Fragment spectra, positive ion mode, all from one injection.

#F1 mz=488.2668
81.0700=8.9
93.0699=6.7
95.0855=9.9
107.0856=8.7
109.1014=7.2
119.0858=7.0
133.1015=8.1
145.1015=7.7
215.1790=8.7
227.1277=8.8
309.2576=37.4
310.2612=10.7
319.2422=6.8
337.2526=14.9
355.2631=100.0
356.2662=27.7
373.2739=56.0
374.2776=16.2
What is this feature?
Likely formula C24H38O7S ([M+NH4]+, ion C24H42NO7S+). Observed at 4.0 min.

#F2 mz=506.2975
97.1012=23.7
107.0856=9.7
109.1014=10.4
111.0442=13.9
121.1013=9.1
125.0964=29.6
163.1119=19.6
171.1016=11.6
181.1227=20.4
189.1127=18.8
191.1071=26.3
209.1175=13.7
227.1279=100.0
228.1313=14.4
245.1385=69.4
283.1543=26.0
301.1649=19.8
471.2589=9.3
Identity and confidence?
Tentative composition C24H44NO10+. Estimated probability 0.88. Observed at 4.1 min.
Peak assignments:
97.1012 = C7H13+
107.0856 = C8H11+
109.1014 = C8H13+
111.0442 = C6H7O2+
121.1013 = C9H13+
125.0964 = C8H13O+
163.1119 = C11H15O+
171.1016 = C9H15O3+
181.1227 = C11H17O2+
189.1127 = C9H17O4+
191.1071 = C12H15O2+
209.1175 = C12H17O3+
227.1279 = C12H19O4+
245.1385 = C12H21O5+
283.1543 = C15H23O5+
301.1649 = C15H25O6+
471.2589 = C24H39O9+

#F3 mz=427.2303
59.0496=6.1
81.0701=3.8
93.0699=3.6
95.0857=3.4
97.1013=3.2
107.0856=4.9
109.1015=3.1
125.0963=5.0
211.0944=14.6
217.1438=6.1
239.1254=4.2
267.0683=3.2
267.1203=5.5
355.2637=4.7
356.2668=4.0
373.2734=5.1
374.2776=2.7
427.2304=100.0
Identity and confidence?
Tentative composition C20H36NaO8+. Estimated probability 0.79. Observed at 3.9 min.
Peak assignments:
59.0496 = C3H7O+
81.0701 = C6H9+
93.0699 = C7H9+
95.0857 = C7H11+
97.1013 = C7H13+
107.0856 = C8H11+
109.1015 = C8H13+
125.0963 = C8H13O+
211.0944 = C9H16NaO4+
217.1438 = C11H21O4+
239.1254 = C11H20NaO4+
267.1203 = C12H20NaO5+
427.2304 = C20H36NaO8+ precursor

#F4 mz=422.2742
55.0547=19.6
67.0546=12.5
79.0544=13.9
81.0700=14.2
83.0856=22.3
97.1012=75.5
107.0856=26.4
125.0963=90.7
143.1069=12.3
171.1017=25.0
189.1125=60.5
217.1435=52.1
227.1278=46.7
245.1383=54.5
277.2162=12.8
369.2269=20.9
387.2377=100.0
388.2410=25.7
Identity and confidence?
Tentative composition C20H40NO8+. Observed at 3.9 min.
Peak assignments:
55.0547 = C4H7+
67.0546 = C5H7+
79.0544 = C6H7+
81.0700 = C6H9+
83.0856 = C6H11+
97.1012 = C7H13+
107.0856 = C8H11+
125.0963 = C8H13O+
143.1069 = C8H15O2+
171.1017 = C9H15O3+
189.1125 = C9H17O4+
217.1435 = C11H21O4+
227.1278 = C12H19O4+
245.1383 = C12H21O5+
277.2162 = C18H29O2+
369.2269 = C20H33O6+
387.2377 = C20H35O7+

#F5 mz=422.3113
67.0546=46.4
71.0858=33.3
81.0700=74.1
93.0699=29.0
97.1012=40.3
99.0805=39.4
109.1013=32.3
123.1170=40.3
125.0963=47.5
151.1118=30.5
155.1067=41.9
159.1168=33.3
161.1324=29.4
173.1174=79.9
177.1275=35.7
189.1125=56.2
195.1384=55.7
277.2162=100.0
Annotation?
Likely the lipid MG 18:1;O3 (C21H40O7, [M+NH4]+). Estimated probability 0.84. Observed at 3.8 min.
Peak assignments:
67.0546 = C5H7+
71.0858 = C5H11+
81.0700 = C6H9+
93.0699 = C7H9+
97.1012 = C7H13+
99.0805 = C6H11O+
109.1013 = C8H13+
123.1170 = C9H15+
125.0963 = C8H13O+
151.1118 = C10H15O+
155.1067 = C9H15O2+
159.1168 = C12H15+
161.1324 = C12H17+
173.1174 = C9H17O3+
177.1275 = C12H17O+
189.1125 = C9H17O4+
195.1384 = C12H19O2+
277.2162 = C18H29O2+

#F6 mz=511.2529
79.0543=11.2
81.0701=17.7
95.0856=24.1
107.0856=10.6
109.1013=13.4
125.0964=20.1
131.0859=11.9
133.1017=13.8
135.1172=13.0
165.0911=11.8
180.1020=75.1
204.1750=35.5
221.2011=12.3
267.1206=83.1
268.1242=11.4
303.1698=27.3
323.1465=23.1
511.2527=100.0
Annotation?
Tentative composition C24H40NaO10+. This ion alone may not settle the call. Estimated probability 0.82. Observed at 4.1 min.
Peak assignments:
79.0543 = C6H7+
81.0701 = C6H9+
95.0856 = C7H11+
107.0856 = C8H11+
109.1013 = C8H13+
125.0964 = C8H13O+
131.0859 = C10H11+
133.1017 = C10H13+
135.1172 = C10H15+
165.0911 = C10H13O2+
267.1206 = C12H20NaO5+
323.1465 = C15H24NaO6+
511.2527 = C24H40NaO10+ precursor

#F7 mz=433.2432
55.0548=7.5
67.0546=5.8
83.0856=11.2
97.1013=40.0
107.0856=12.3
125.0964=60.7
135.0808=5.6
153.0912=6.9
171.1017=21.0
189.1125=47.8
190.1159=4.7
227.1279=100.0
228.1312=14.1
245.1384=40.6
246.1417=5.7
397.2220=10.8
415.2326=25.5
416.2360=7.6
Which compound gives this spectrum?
Likely magnesium adduct ion: MgC18H39N3O5S+. Estimated probability 0.54. Observed at 4.1 min.

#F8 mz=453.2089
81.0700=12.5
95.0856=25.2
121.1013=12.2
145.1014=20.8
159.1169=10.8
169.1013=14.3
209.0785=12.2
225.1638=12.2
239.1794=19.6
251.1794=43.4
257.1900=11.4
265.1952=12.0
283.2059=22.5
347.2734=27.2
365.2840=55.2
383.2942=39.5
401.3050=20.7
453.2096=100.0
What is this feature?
Likely formula C21H34O9 ([M+Na]+, ion C21H34NaO9+). This scan alone may not settle the call. Estimated probability 0.86. Observed at 3.9 min.
Peak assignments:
81.0700 = C6H9+
95.0856 = C7H11+
121.1013 = C9H13+
145.1014 = C11H13+
159.1169 = C12H15+
169.1013 = C13H13+
209.0785 = C9H14NaO4+
225.1638 = C17H21+
239.1794 = C18H23+
251.1794 = C19H23+
257.1900 = C18H25O+
265.1952 = C20H25+
283.2059 = C20H27O+
453.2096 = C21H34NaO9+ precursor

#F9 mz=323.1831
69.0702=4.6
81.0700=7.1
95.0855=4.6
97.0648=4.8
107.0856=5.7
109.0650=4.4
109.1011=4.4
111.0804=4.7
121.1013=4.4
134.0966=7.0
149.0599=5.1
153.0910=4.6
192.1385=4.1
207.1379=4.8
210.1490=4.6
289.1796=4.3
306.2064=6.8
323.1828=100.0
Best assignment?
Likely formula C16H28O5 ([M+Na]+, ion C16H28NaO5+). This ion alone may not settle the call. Estimated probability 0.87. Observed at 4.0 min.
Peak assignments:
69.0702 = C5H9+
81.0700 = C6H9+
95.0855 = C7H11+
97.0648 = C6H9O+
107.0856 = C8H11+
109.0650 = C7H9O+
109.1011 = C8H13+
111.0804 = C7H11O+
121.1013 = C9H13+
149.0599 = C9H9O2+
153.0910 = C9H13O2+
207.1379 = C13H19O2+
323.1828 = C16H28NaO5+ precursor

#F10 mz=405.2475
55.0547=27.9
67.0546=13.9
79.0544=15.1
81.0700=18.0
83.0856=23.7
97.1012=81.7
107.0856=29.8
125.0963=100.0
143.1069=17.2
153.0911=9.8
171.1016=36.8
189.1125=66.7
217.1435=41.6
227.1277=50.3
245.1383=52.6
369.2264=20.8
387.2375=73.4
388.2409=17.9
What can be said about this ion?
Tentative composition C20H37O8+. Observed at 3.9 min.
Peak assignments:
55.0547 = C4H7+
67.0546 = C5H7+
79.0544 = C6H7+
81.0700 = C6H9+
83.0856 = C6H11+
97.1012 = C7H13+
107.0856 = C8H11+
125.0963 = C8H13O+
143.1069 = C8H15O2+
153.0911 = C9H13O2+
171.1016 = C9H15O3+
189.1125 = C9H17O4+
217.1435 = C11H21O4+
227.1277 = C12H19O4+
245.1383 = C12H21O5+
369.2264 = C20H33O6+
387.2375 = C20H35O7+

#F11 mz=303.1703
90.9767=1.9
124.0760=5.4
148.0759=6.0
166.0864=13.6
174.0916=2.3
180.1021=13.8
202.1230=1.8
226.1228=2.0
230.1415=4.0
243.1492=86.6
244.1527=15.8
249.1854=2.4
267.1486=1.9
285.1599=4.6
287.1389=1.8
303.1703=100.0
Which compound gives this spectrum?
Tentatively CCC1=C(C)C(=O)NC1=Cc1[nH]c(C)c(CCC(=O)O)c1C or a related isomer (C17H22N2O3, [M+H]+). Likely class: Tetrapyrroles and derivatives. Estimated probability 0.52. Observed at 4.0 min.
Candidates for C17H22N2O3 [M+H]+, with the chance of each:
CCC1=C(C)C(=O)NC1=Cc1[nH]c(C)c(CCC(=O)O)c1C: 0.29
CCC1=C(CC)C(=Cc2[nH]cc(CCC(=O)O)c2C)NC1=O: 0.05
CCC1=C(C)C(=O)NC1=Cc1cc(C)c(CCCC(=O)O)[nH]1: 0.04
not listed: 0.62
Peak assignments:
124.0760 = C7H10NO+
148.0759 = C9H10NO+
166.0864 = C9H12NO2+
180.1021 = C10H14NO2+
243.1492 = C15H19N2O+
285.1599 = C17H21N2O2+
303.1703 = C17H23N2O3+ precursor

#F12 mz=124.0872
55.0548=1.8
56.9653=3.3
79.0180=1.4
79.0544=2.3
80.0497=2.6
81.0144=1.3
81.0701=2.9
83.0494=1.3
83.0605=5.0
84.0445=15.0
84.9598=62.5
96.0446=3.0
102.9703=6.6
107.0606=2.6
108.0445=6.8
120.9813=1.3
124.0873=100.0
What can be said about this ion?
Tentative composition C6H10N3+. Possibly formed in the source. Observed at 4.0 min.

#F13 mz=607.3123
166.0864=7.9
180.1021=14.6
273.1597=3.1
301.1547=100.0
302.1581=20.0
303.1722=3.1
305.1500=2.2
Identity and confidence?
Tentative composition C33H43N4O7+. Likely class: Tetrapyrroles and derivatives. Estimated probability 0.81. Observed at 4.0 min.
Peak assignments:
166.0864 = C9H12NO2+
180.1021 = C10H14NO2+
301.1547 = C17H21N2O3+

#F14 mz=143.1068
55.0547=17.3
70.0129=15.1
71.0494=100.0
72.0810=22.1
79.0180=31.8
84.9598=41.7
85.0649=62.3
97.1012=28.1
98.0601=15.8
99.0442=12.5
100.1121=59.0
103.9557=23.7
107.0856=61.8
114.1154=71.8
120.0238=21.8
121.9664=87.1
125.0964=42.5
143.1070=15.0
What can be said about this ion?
Tentative composition C8H15O2+. Much of the strong signal is not assigned to this ion. Observed at 3.8 min.

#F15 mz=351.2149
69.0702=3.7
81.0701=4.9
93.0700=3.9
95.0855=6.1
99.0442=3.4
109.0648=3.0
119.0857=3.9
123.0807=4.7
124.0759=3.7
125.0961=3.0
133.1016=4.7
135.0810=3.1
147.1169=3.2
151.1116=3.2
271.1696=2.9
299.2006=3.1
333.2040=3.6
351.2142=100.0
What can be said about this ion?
Tentative composition C18H32NaO5+. This ion alone may not settle the call. Estimated probability 0.67. Observed at 4.0 min.
Peak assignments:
69.0702 = C5H9+
81.0701 = C6H9+
93.0700 = C7H9+
95.0855 = C7H11+
99.0442 = C5H7O2+
109.0648 = C7H9O+
119.0857 = C9H11+
123.0807 = C8H11O+
125.0961 = C8H13O+
133.1016 = C10H13+
135.0810 = C9H11O+
147.1169 = C11H15+
151.1116 = C10H15O+
333.2040 = C18H30NaO4+
351.2142 = C18H32NaO5+ precursor

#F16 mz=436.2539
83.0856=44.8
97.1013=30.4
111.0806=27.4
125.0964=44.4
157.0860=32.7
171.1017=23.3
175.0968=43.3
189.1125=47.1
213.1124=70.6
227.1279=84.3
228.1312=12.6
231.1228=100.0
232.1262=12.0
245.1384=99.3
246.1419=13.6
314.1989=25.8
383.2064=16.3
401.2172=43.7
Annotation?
Tentative composition C20H38NO9+. Observed at 3.8 min.
Peak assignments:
83.0856 = C6H11+
97.1013 = C7H13+
111.0806 = C7H11O+
125.0964 = C8H13O+
157.0860 = C8H13O3+
171.1017 = C9H15O3+
175.0968 = C8H15O4+
189.1125 = C9H17O4+
213.1124 = C11H17O4+
227.1279 = C12H19O4+
231.1228 = C11H19O5+
245.1384 = C12H21O5+
383.2064 = C20H31O7+
401.2172 = C20H33O8+

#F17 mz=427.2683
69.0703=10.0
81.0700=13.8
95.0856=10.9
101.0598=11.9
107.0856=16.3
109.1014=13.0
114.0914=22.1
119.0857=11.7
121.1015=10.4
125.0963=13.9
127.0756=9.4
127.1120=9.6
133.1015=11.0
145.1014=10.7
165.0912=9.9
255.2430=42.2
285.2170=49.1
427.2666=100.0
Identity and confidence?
Fragments with one fitting formula: 145.1014 C11H13+, 133.1015 C10H13+, 127.1120 C8H15O+, 127.0756 C7H11O2+, 125.0963 C8H13O+, 121.1015 C9H13+, 119.0857 C9H11+, 114.0914 C6H12NO+, 109.1014 C8H13+, 107.0856 C8H11+, 101.0598 C5H9O2+, 95.0856 C7H11+, 81.0700 C6H9+, 69.0703 C5H9+. Observed at 4.0 min.

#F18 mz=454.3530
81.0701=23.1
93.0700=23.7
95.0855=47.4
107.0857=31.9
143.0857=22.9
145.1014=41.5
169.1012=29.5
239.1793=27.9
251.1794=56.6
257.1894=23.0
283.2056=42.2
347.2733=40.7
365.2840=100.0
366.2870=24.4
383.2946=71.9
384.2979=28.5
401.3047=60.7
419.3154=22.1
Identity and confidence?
Likely formula C26H44O5 ([M+NH4]+, ion C26H48NO5+). Estimated probability 0.89. Observed at 3.9 min.
Peak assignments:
81.0701 = C6H9+
93.0700 = C7H9+
95.0855 = C7H11+
107.0857 = C8H11+
143.0857 = C11H11+
145.1014 = C11H13+
169.1012 = C13H13+
239.1793 = C18H23+
365.2840 = C26H37O+
383.2946 = C26H39O2+
401.3047 = C26H41O3+
419.3154 = C26H43O4+

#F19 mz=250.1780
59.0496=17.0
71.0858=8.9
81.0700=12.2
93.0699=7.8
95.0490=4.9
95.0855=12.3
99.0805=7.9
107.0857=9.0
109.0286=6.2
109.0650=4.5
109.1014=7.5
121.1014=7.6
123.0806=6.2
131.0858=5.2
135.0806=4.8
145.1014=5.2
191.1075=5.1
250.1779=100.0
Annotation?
Tentatively 13-aminotridec-8-enoic acid, NCCCCC=CCCCCCCC(=O)O or a related isomer (C13H25NO2, [M+Na]+). This ion alone may not settle the call. Estimated probability 0.60. Observed at 4.0 min.
Peak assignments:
59.0496 = C3H7O+
71.0858 = C5H11+
81.0700 = C6H9+
93.0699 = C7H9+
95.0490 = C6H7O+
95.0855 = C7H11+
99.0805 = C6H11O+
107.0857 = C8H11+
109.0650 = C7H9O+
109.1014 = C8H13+
121.1014 = C9H13+
123.0806 = C8H11O+
131.0858 = C10H11+
135.0806 = C9H11O+
145.1014 = C11H13+
250.1779 = C13H25NNaO2+ precursor

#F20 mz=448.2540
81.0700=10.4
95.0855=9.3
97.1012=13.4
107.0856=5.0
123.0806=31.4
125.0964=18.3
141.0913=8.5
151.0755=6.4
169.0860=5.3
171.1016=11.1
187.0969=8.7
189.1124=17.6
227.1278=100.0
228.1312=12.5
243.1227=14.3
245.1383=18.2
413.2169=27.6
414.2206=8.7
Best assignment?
Tentative composition C21H38NO9+. Observed at 3.9 min.
Peak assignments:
81.0700 = C6H9+
95.0855 = C7H11+
97.1012 = C7H13+
107.0856 = C8H11+
123.0806 = C8H11O+
125.0964 = C8H13O+
141.0913 = C8H13O2+
151.0755 = C9H11O2+
169.0860 = C9H13O3+
171.1016 = C9H15O3+
187.0969 = C9H15O4+
189.1124 = C9H17O4+
227.1278 = C12H19O4+
243.1227 = C12H19O5+
245.1383 = C12H21O5+
413.2169 = C21H33O8+

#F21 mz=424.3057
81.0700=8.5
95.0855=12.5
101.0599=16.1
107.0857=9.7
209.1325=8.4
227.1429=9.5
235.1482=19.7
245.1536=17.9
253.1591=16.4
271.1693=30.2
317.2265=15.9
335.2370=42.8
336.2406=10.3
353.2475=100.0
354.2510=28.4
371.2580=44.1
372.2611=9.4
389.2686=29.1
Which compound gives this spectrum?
[M+NH4]+ of C24H38O5; best candidate, uncertain: 7-Ketodeoxycholic acid, CC(CCC(=O)O)C1CCC2C3C(=O)CC4CC(O)CCC4(C)C3CC(O)C12C. Estimated probability 0.66. Observed at 4.0 min.
Candidates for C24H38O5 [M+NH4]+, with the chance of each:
7-Ketodeoxycholic acid, CC(CCC(=O)O)C1CCC2C3C(=O)CC4CC(O)CCC4(C)C3CC(O)C12C: 0.66
not listed: 0.34
Peak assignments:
81.0700 = C6H9+
95.0855 = C7H11+
101.0599 = C5H9O2+
107.0857 = C8H11+
209.1325 = C16H17+
227.1429 = C16H19O+
335.2370 = C24H31O+
353.2475 = C24H33O2+
371.2580 = C24H35O3+
389.2686 = C24H37O4+

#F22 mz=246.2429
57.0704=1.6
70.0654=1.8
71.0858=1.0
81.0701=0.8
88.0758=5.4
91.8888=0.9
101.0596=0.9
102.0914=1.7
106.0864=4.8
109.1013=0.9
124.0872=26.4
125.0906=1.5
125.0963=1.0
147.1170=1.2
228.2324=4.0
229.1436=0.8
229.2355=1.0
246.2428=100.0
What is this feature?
Ion formula C14H32NO2+; adduct and structure open. Observed at 3.8 min.

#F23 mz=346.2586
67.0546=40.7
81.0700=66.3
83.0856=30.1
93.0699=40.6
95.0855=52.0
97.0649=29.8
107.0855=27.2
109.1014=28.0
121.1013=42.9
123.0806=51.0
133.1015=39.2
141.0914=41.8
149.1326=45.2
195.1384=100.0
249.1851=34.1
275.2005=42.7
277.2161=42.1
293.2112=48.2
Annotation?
Likely formula C18H32O5 ([M+NH4]+, ion C18H36NO5+). Estimated probability 0.97. Observed at 4.0 min.
Peak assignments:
67.0546 = C5H7+
81.0700 = C6H9+
83.0856 = C6H11+
93.0699 = C7H9+
95.0855 = C7H11+
97.0649 = C6H9O+
107.0855 = C8H11+
109.1014 = C8H13+
121.1013 = C9H13+
123.0806 = C8H11O+
133.1015 = C10H13+
141.0914 = C8H13O2+
149.1326 = C11H17+
249.1851 = C16H25O2+
275.2005 = C18H27O2+
293.2112 = C18H29O3+

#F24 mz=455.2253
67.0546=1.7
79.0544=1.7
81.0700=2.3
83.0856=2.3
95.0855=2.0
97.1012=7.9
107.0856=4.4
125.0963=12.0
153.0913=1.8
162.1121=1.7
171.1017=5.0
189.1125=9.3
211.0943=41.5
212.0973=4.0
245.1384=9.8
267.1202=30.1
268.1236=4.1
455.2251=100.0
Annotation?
Tentative composition C21H36NaO9+. Observed at 4.0 min.
Peak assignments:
67.0546 = C5H7+
81.0700 = C6H9+
83.0856 = C6H11+
95.0855 = C7H11+
97.1012 = C7H13+
107.0856 = C8H11+
125.0963 = C8H13O+
153.0913 = C9H13O2+
171.1017 = C9H15O3+
189.1125 = C9H17O4+
211.0943 = C9H16NaO4+
245.1384 = C12H21O5+
267.1202 = C12H20NaO5+
455.2251 = C21H36NaO9+ precursor

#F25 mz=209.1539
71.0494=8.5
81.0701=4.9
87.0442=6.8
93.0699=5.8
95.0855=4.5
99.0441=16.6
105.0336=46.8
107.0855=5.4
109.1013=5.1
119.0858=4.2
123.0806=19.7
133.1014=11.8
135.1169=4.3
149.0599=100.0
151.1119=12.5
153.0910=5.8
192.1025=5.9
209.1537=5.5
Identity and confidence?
Likely formula C13H20O2 ([M+H]+, ion C13H21O2+). Estimated probability 0.84. Observed at 4.0 min.
Candidates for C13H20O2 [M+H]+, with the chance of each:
CC(=O)C=CC12OC1(C)CCCC2(C)C: 0.06
CC1=CC(=O)CC(C)(C)C1C=CC(C)O: 0.06
not listed: 0.88
Peak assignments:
71.0494 = C4H7O+
81.0701 = C6H9+
87.0442 = C4H7O2+
93.0699 = C7H9+
95.0855 = C7H11+
99.0441 = C5H7O2+
105.0336 = C7H5O+
107.0855 = C8H11+
109.1013 = C8H13+
119.0858 = C9H11+
123.0806 = C8H11O+
133.1014 = C10H13+
135.1169 = C10H15+
151.1119 = C10H15O+
153.0910 = C9H13O2+
209.1537 = C13H21O2+ precursor

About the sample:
Organism: Homo sapiens
Acquired on: Q Exactive
Study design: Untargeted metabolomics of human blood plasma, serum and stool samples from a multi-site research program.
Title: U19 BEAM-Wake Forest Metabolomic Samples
